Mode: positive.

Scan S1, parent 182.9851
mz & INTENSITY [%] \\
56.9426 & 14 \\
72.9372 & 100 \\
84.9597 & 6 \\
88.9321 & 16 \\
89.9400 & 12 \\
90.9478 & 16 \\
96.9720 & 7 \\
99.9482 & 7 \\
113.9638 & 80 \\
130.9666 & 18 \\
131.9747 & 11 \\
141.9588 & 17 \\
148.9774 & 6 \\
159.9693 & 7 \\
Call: Reads as inorganic or metal-containing ion. (p = 0.80). RT = 504 s Collision energy 40.

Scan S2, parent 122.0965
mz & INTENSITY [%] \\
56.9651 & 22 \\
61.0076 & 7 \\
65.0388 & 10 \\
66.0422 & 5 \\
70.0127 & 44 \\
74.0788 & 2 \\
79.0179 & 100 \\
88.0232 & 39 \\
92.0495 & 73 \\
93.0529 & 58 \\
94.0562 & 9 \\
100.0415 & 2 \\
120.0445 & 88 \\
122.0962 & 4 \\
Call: Best ion formula, uncertain: C8H12N+. Much of the strong signal is not assigned to this ion. The spectrum may be mixed. RT = 505 s Collision energy 40.

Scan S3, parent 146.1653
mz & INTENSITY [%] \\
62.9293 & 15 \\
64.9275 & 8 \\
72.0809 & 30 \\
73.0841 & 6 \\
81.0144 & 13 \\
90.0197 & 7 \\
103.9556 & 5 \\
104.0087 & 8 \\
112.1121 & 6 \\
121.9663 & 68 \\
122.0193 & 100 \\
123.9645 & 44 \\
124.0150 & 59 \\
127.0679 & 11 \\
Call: By mass alone: 72.0809 C4H10N+. RT = 505 s Collision energy 40.

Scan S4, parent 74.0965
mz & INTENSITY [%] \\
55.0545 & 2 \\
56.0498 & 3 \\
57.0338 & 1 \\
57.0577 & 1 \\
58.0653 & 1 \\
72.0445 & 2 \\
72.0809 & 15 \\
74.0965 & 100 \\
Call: Composition C4H12N+; not identified further. The spectrum may be mixed. RT = 505 s Collision energy 40.

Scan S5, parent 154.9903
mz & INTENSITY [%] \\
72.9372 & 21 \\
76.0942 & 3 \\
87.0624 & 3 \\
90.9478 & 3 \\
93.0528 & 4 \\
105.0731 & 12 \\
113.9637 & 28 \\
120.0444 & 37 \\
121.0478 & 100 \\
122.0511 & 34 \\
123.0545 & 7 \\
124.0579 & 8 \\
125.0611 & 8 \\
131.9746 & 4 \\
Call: Likely iron adduct ion: FeC4H7N2O+. This scan alone may not settle the call. (p = 0.94). RT = 505 s Collision energy 40.

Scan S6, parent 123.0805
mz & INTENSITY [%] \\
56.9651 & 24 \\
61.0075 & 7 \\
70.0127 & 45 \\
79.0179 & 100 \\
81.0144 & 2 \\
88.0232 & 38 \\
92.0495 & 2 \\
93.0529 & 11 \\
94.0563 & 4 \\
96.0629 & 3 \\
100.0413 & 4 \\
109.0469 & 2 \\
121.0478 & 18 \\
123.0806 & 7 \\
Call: Likely formula C8H10O ([M+H]+, ion C8H11O+). Much of the strong signal is not assigned to this ion. The spectrum may be mixed. RT = 505 s Collision energy 40.

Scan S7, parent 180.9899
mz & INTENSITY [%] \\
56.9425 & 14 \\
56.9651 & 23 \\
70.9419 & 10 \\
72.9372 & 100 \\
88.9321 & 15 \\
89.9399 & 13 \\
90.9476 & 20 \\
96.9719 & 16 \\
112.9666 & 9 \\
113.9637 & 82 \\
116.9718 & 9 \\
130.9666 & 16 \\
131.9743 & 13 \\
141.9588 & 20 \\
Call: Reads as inorganic or metal-containing ion. (p = 0.80). RT = 506 s Collision energy 40.

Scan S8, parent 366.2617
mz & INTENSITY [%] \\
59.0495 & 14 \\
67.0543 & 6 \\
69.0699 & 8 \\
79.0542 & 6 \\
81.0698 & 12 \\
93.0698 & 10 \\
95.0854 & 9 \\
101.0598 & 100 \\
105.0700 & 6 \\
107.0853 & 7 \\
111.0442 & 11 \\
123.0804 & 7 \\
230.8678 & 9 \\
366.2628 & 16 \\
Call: By mass alone: 123.0804 C8H11O+, 111.0442 C6H7O2+, 107.0853 C8H11+, 105.0700 C8H9+, 101.0598 C5H9O2+, 95.0854 C7H11+, 93.0698 C7H9+, 81.0698 C6H9+, 79.0542 C6H7+, 69.0699 C5H9+, 67.0543 C5H7+, 59.0495 C3H7O+. RT = 506 s Collision energy 40.

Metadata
Organism: Caenorhabditis elegans
Treatment: heat shock
Method: positive mode
Extract: Unfractionated
Data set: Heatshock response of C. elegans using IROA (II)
